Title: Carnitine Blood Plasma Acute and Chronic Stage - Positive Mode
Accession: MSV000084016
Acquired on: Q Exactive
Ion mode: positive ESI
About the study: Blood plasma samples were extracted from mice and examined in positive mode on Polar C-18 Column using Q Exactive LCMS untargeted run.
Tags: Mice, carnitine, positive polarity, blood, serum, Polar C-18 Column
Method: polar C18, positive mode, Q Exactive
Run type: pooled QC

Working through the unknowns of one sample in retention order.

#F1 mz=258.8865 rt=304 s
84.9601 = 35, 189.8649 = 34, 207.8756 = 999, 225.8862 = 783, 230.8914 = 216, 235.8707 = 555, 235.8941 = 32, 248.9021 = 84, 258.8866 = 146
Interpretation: Likely iron adduct ion: Fe2C4H5NO5+. (p = 0.76)

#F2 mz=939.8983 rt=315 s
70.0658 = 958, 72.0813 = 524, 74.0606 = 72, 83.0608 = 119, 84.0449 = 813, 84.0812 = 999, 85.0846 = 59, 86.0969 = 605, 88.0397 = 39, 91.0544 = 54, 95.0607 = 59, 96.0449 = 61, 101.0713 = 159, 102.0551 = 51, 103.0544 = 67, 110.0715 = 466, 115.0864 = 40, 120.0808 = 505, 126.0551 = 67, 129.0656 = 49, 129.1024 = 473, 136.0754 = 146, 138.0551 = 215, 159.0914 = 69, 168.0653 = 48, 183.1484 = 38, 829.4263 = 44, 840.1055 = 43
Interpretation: Small ions: 84.0812 C5H10N+, 84.0449 C4H6NO+, 70.0658 C4H8N+. Often a marker: 84.0812 (lysine or pipecolate immonium), 84.0449 (glutamate or glutamine fragment), 70.0658 (proline immonium); isomers are possible.

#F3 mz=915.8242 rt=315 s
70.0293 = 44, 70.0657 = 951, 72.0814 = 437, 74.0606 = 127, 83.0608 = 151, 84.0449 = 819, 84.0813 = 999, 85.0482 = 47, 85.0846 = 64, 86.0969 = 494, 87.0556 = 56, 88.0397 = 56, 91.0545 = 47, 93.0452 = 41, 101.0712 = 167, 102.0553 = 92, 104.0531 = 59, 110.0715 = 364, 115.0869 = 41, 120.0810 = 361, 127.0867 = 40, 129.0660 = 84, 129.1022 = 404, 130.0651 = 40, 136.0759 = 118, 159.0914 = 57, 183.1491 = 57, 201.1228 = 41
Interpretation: Small ions: 84.0813 C5H10N+, 84.0449 C4H6NO+, 70.0657 C4H8N+. Often a marker: 84.0813 (lysine or pipecolate immonium), 84.0449 (glutamate or glutamine fragment), 70.0657 (proline immonium); isomers are possible.

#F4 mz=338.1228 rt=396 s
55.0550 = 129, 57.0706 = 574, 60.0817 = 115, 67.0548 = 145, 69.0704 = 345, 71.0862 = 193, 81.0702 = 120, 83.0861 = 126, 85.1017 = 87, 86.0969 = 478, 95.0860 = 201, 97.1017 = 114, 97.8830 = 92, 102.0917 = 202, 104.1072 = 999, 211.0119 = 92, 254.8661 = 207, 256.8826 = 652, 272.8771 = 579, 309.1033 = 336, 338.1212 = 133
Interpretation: Small ions: 104.1072 C5H14NO+, 86.0969 C5H12N+, 57.0706 C4H9+. Often a marker: 104.1072 (choline), 86.0969 (leucine or isoleucine immonium); isomers are possible.

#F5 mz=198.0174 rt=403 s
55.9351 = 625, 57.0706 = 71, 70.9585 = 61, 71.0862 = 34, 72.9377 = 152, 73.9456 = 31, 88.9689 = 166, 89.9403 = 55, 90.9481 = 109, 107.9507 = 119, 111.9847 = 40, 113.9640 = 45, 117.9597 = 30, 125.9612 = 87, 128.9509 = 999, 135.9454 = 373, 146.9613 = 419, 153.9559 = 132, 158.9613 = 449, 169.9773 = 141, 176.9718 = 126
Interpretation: Reads as inorganic or metal-containing ion. (p = 0.80)

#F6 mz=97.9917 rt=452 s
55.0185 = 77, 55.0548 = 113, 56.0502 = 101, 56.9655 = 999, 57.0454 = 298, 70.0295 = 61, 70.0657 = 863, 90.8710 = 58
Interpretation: Not annotated.

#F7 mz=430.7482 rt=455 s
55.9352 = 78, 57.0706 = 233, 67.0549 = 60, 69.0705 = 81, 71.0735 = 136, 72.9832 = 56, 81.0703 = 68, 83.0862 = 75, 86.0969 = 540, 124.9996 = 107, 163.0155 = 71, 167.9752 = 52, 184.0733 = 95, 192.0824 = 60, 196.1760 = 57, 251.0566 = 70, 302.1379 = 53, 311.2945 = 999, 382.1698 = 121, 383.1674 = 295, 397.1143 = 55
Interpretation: Small ions: 86.0969 C5H12N+, 69.0705 C5H9+, 57.0706 C4H9+.

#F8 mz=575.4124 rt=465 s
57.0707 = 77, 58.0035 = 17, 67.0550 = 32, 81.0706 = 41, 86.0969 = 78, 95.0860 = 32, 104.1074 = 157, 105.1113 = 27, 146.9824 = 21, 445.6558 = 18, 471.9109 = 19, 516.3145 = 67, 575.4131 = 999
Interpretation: Small ions: 104.1074 C5H14NO+, 86.0969 C5H12N+, 57.0707 C4H9+. Often a marker: 104.1074 (choline), 86.0969 (leucine or isoleucine immonium); isomers are possible.

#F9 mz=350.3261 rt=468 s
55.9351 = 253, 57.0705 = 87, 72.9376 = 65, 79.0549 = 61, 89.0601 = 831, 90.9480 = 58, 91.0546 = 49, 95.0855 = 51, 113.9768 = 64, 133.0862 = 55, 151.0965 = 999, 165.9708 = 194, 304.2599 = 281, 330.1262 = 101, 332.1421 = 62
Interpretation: Tentatively 2-[2-(2-tridecoxyethoxy)ethoxy]ethanol, CCCCCCCCCCCCCOCCOCCOCCO or a related isomer (C19H40O4, [M+NH4]+). Class: Organooxygen compounds. (p = 0.52).
Structure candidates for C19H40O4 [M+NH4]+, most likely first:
  2-[2-(2-tridecoxyethoxy)ethoxy]ethanol, CCCCCCCCCCCCCOCCOCCOCCO: 0.46
  2-[2-(2-tridecan-2-yloxyethoxy)ethoxy]ethanol, CCCCCCCCCCCC(C)OCCOCCOCCO: 0.09
  something else: 0.45

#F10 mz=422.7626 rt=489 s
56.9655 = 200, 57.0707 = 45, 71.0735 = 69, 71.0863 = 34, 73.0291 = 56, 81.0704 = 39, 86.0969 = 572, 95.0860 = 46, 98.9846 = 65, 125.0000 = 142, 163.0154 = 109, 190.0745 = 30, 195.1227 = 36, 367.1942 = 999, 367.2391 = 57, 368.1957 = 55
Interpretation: Small ions: 86.0969 C5H12N+, 73.0291 C3H5O2+.

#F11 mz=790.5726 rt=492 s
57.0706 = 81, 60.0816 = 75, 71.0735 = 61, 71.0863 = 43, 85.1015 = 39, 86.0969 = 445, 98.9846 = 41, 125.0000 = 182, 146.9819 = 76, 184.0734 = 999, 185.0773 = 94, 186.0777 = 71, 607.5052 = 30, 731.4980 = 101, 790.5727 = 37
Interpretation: Fragments: 731.4980 C41H73NaO7P+, 146.9819 C2H5NaO4P+, 86.0969 C5H12N+, 57.0706 C4H9+. Tentative composition C44H82NNaO7P+. (p = 0.56)

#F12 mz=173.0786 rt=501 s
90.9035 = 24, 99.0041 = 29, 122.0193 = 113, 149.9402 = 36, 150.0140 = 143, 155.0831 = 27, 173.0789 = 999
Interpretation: Ion formula C6H14NaO4+; adduct and structure open. Another ion of the same compound would help confirm this.

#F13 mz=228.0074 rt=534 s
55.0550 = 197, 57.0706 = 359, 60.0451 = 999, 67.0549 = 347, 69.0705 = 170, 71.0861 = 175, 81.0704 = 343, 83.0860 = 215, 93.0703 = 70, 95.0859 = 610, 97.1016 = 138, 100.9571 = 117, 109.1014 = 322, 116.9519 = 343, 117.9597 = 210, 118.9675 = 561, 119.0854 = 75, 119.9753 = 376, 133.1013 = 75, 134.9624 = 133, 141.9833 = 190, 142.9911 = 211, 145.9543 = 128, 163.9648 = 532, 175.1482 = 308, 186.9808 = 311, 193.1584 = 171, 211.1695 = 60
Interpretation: Unassigned.

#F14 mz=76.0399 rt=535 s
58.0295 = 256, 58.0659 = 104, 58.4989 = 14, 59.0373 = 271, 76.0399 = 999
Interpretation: Neutral losses: H2O to 58.0295. Tentative composition C2H6NO2+. (p = 0.67).
Structure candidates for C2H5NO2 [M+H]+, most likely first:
  N,N-dihydroxyethenamine, C=CN(O)O: 0.11
  Glycine, NCC(=O)O: 0.08
  Nitroethane, CC[N+](=O)[O-]: 0.06
  2-hydroxyacetamide, NC(=O)CO: 0.05
  Acetohydroxamic acid, CC(=O)NO: 0.04
  something else: 0.66

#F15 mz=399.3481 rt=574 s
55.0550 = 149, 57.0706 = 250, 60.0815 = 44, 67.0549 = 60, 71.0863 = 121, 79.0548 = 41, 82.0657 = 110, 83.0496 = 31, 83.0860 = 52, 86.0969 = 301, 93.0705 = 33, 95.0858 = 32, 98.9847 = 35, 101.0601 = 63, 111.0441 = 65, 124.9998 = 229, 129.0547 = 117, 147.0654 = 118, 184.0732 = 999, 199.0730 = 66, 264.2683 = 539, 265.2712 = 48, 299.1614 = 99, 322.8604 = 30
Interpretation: Small ions: 86.0969 C5H12N+, 57.0706 C4H9+, 55.0550 C4H7+.

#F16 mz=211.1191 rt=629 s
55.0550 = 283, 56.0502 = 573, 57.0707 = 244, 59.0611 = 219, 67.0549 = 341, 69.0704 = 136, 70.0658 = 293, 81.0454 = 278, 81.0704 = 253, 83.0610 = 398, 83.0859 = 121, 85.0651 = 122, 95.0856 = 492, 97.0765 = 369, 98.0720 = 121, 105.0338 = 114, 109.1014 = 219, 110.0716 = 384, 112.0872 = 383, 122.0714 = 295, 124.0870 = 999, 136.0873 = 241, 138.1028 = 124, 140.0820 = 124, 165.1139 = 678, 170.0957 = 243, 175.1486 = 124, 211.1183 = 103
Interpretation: Neutral losses: CH2O2 to 165.1139, C2H5NO2 to 136.0873. Peaks explained: 165.1139 C8H13N4+, 124.0870 C6H10N3+, 95.0856 C7H11+, 56.0502 C3H6N+. Tentative composition C9H15N4O2+. (p = 0.75)

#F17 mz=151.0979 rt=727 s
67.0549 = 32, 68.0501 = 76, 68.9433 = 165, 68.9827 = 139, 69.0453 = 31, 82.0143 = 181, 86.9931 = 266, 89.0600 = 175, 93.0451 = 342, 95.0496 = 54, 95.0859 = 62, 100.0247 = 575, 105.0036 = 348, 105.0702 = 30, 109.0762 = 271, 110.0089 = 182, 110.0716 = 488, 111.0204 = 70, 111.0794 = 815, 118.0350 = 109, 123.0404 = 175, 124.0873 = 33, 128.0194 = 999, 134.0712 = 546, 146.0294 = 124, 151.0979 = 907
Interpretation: Neutral losses: NH3 to 134.0712. Peaks explained: 134.0712 C7H8N3+, 110.0716 C5H8N3+. Ion formula C7H11N4+; adduct and structure open.

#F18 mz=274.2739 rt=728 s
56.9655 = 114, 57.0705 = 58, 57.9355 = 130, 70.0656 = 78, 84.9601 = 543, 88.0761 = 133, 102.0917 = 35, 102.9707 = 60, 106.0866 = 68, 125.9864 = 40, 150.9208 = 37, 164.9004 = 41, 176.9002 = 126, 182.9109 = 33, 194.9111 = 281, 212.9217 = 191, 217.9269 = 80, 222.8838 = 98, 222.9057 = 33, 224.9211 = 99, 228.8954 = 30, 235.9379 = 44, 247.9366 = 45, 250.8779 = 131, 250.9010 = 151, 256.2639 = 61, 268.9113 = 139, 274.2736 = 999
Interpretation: Neutral losses: H2O to 256.2639. Main product ions: 256.2639 C16H34NO+, 57.0705 C4H9+. Ion formula C16H36NO2+; adduct and structure open. Some main peaks are unassigned, so the spectrum may be mixed.

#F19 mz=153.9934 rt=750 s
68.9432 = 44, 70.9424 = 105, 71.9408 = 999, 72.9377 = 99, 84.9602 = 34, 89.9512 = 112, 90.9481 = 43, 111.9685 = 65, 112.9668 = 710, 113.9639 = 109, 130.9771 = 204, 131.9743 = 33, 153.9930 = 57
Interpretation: Reads as inorganic or metal-containing ion. (p = 0.80)
